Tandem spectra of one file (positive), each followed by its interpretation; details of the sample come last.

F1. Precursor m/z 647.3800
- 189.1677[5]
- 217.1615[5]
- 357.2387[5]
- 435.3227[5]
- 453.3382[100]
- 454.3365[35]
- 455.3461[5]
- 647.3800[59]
C36H55O10+; most likely C36H54O10 as [M+H]+. No structure assigned. Elutes at 5.0 min.
Possible structures for C36H54O10 [M+H]+ (probability): CC1(C(=O)O)CCC2(C)CCC3(C)C(=CC(=O)C4C5(C)CCC(OC6OC(C(=O)O)C(O)C(O)C6O)C(C)(C)C5CCC43C)C2C1, p=16%; CC1(C)CCC2(C(=O)O)CCC3(C)C(=CCC4C5(C)CCC(OC6OC7C(O)C(=O)OC7C6O)C(C)(CO)C5CCC43C)C2C1O, p=4%; other, p=80%

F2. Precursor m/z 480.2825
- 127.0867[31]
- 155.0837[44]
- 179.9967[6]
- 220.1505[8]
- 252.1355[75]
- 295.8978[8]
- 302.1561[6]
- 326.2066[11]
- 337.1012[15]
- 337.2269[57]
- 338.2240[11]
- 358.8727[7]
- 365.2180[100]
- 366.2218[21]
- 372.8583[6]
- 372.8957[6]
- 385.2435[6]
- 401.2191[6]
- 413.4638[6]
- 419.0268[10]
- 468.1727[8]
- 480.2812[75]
Ion formula probably C23H38N5O6+. Elutes at 2.5 min.
Possible structures for C23H37N5O6 [M+H]+ (probability): CCC(C)C(NC(=O)C1CCCN1C(=O)CNC(=O)C1CCCN1)C(=O)N1CCCC1C(=O)O, p=16%; other, p=84%

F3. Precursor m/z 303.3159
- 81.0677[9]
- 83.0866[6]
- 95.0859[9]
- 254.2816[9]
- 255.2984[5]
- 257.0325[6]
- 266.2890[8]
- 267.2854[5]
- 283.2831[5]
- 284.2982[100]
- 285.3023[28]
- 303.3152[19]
Fragments with one fitting formula: 95.0859 C7H11+, 83.0866 C6H11+. No confident formula. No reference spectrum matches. Elutes at 5.8 min.

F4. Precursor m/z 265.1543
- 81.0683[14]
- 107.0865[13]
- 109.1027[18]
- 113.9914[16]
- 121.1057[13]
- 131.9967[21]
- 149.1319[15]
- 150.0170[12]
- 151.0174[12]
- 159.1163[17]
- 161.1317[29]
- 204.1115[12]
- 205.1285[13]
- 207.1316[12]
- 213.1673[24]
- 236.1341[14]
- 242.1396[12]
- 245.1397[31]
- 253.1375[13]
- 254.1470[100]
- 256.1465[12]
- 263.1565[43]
Ion formula probably C14H21N2O3+. This spectrum alone may not be enough to confirm it. Some main peaks are unassigned, so the spectrum may be mixed. Elutes at 4.7 min.

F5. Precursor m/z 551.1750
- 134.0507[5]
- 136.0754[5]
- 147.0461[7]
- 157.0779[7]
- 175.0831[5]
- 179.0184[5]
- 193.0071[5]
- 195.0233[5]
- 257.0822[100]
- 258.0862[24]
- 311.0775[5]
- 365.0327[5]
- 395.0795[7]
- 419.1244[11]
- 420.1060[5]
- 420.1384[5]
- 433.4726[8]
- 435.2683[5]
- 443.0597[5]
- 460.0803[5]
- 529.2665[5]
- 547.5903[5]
C26H31O13+; most likely C26H30O13 as [M+H]+. No structure assigned. Elutes at 3.2 min.

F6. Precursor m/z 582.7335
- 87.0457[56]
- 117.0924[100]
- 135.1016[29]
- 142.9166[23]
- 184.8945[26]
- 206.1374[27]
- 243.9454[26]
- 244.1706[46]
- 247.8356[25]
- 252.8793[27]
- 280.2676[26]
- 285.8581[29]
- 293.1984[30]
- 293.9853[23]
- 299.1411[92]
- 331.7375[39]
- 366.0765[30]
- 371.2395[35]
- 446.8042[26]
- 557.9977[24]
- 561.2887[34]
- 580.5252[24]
Fragments with one fitting formula: 135.1016 C6H15O3+, 117.0924 C6H13O2+. No confident formula. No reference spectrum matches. Elutes at 8.8 min.

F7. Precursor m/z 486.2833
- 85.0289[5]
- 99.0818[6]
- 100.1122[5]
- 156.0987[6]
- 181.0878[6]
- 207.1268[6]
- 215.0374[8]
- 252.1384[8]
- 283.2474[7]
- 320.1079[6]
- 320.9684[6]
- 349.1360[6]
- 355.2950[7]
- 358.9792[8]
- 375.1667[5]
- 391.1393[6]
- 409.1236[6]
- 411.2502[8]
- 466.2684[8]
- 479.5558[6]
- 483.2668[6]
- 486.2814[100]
Losses from the precursor: C2H5NO2 to 411.2502. Composition C26H41NNaO6+; not identified further. Another ion of the same compound would help confirm this. Elutes at 3.9 min.

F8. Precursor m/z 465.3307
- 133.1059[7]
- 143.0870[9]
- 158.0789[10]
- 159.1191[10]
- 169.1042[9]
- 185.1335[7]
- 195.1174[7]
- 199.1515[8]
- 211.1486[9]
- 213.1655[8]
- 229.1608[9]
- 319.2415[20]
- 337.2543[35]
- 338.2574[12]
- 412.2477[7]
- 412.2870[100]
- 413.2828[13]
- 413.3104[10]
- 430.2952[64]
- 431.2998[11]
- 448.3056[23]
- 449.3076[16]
Losses from the precursor: NH3 to 448.3056, H2O + NH3 to 430.2952. Ion formula probably C26H45N2O5+. Likely class: Steroids and steroid derivatives. Elutes at 4.4 min.

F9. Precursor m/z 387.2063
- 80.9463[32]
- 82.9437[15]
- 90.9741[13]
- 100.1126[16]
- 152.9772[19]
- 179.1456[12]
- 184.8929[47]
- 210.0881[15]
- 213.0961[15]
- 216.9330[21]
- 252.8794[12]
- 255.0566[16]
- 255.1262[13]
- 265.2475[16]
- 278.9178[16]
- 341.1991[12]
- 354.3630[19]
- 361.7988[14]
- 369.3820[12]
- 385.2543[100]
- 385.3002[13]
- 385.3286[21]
Losses from the precursor: CH2O2 to 341.1991. Fragments with one fitting formula: 100.1126 C6H14N+. No confident formula. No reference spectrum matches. Elutes at 8.9 min.

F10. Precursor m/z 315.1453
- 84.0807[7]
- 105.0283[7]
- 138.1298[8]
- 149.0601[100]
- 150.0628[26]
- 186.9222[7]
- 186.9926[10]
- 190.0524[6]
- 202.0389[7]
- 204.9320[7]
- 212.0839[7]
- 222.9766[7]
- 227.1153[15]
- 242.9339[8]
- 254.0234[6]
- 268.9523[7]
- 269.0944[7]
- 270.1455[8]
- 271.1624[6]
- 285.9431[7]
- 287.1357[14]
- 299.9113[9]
Fragments with one fitting formula: 84.0807 C5H10N+. Tentative formulas, best first: C16H19N4O3+ (score 0.12, explains 45%). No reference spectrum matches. Elutes at 3.3 min.

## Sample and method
Organism or sample type: Homo sapiens
MS platform: impact
Method: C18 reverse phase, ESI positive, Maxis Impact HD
Clinical group: healthy
Material: feces
Time: day 2
Extract: ethanol-water (9:1)
Study: Malawi Legume Study
Accession: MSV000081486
